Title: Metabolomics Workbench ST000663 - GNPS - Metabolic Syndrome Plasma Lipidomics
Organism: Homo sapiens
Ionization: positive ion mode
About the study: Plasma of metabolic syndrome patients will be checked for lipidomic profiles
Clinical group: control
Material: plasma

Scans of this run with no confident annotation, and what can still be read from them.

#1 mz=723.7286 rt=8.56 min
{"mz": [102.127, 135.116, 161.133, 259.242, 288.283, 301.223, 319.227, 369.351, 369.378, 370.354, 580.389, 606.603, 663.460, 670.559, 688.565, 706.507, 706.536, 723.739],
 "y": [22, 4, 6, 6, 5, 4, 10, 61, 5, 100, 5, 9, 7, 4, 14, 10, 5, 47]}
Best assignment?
Low-mass fragments fit 161.133 C12H17+, 102.127 C6H16N+. Ranked ion formulas (unconfirmed): C46H95N2O3+ (59% of fragment height).

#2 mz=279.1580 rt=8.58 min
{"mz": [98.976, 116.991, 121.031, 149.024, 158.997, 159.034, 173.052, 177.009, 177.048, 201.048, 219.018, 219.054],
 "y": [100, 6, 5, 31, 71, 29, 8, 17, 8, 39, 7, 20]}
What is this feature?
Likely calcium adduct ion: CaC10H27N2O4+.

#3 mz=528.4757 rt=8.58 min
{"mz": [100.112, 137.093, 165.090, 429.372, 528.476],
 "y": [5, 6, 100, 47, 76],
 "ann": ["C6H14N+", "", "C10H13O2+", "C29H49O2+ loss of C6H13N", "C35H62NO2+ (precursor)"]}
Annotation?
Best ion formula, uncertain: C35H62NO2+. Class: Prenol lipids.

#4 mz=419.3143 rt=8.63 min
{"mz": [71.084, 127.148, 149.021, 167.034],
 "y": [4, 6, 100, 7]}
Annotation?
Ion C26H43O4+, likely [M+H]+ of C26H42O4; structure open.

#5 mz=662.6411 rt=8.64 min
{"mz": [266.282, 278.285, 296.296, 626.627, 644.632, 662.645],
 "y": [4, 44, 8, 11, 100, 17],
 "ann": ["", "C19H36N+", "C19H38NO+", "C43H80NO+ loss of 2 H2O", "C43H82NO2+ loss of H2O", "C43H84NO3+ (precursor)"]}
Identity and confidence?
Tentatively the lipid Cer 43:2;O2 (C43H83NO3, [M+H]+).

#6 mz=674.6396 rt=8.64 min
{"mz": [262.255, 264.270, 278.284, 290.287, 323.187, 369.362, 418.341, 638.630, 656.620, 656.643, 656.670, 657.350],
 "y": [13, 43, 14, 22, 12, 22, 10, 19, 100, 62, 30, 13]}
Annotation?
Composition C44H84NO3+; not identified further. A better scan would help confirm this.

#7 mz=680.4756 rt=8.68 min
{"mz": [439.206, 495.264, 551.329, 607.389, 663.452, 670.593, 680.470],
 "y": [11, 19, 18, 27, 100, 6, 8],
 "ann": ["C26H32O4P+", "C30H40O4P+", "C34H48O4P+", "C38H56O4P+ loss of C4H11N", "C42H64O4P+ loss of NH3", "", ""]}
What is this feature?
[M+NH4]+ of C42H63O4P; probably Tris(2,4-di-tert-butylphenyl)phosphate, CC(C)(C)c1ccc(OP(=O)(Oc2ccc(C(C)(C)C)cc2C(C)(C)C)Oc2ccc(C(C)(C)C)cc2C(C)(C)C)c(C(C)(C)C)c1 or a near isomer. Class: Organic phosphoric acids and derivatives.
Structure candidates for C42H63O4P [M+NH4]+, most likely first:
- Tris(2,4-di-tert-butylphenyl)phosphate, CC(C)(C)c1ccc(OP(=O)(Oc2ccc(C(C)(C)C)cc2C(C)(C)C)Oc2ccc(C(C)(C)C)cc2C(C)(C)C)c(C(C)(C)C)c1 (0.39)
- tris(3,5-ditert-butylphenyl) phosphate, CC(C)(C)c1cc(OP(=O)(Oc2cc(C(C)(C)C)cc(C(C)(C)C)c2)Oc2cc(C(C)(C)C)cc(C(C)(C)C)c2)cc(C(C)(C)C)c1 (0.04)
- other (0.57)

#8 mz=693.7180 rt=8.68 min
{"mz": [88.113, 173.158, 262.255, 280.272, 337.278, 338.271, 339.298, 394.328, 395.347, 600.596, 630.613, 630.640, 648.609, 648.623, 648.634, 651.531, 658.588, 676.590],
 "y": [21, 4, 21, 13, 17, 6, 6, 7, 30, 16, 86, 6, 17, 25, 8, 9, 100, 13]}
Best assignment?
Likely inorganic or metal-containing ion. A better scan would help confirm this.

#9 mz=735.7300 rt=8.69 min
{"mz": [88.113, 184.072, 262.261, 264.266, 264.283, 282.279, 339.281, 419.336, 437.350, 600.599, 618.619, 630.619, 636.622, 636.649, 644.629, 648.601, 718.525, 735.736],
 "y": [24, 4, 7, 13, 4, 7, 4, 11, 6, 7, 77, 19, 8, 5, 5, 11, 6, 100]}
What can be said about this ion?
Tentatively the lipid Cer 47:2;O2 (C47H91NO3, [M+NH4]+).

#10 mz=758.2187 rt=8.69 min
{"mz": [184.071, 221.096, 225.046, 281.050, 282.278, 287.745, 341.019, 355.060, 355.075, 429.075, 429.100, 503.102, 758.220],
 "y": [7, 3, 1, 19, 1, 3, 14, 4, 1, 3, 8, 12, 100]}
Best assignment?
Likely siloxane background ion. A better scan would help confirm this.

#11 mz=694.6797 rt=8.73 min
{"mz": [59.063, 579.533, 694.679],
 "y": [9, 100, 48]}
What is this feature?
Likely inorganic or metal-containing ion.

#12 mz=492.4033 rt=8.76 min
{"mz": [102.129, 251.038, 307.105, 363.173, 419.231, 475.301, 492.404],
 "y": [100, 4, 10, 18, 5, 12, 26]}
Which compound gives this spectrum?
Low-mass fragments fit 102.129 C6H16N+. Ranked ion formulas (unconfirmed): C30H54NO4+ (39% of fragment height).

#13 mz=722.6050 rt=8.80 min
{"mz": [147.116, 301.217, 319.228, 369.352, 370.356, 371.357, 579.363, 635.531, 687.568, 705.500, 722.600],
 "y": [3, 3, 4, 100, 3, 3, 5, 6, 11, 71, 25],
 "ann": ["", "", "C20H31O3+", "C27H45+", "", "", "", "", "C47H75O3+ loss of H2O + NH3", "", "C47H80NO4+ (precursor)"]}
Identity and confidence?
Likely the lipid CE 20:4;O2 (C47H76O4, [M+NH4]+).

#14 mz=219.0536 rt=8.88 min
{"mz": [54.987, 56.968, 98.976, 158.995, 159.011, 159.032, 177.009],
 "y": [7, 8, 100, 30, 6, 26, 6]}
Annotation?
Likely metal adduct ion.

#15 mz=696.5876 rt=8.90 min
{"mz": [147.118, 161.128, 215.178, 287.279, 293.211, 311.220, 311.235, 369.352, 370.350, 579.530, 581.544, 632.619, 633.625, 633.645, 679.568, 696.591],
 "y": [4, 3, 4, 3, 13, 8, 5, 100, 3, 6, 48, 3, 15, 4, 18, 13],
 "ann": ["", "", "", "", "C18H29O3+", "C18H31O4+", "", "C27H45+", "", "", "", "", "", "", "C45H75O4+ loss of NH3", "C45H78NO4+ (precursor)"]}
What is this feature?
Ion C45H78NO4+, likely [M+NH4]+ of C45H74O4; structure open. Class: Steroids and steroid derivatives. A better scan would help confirm this.
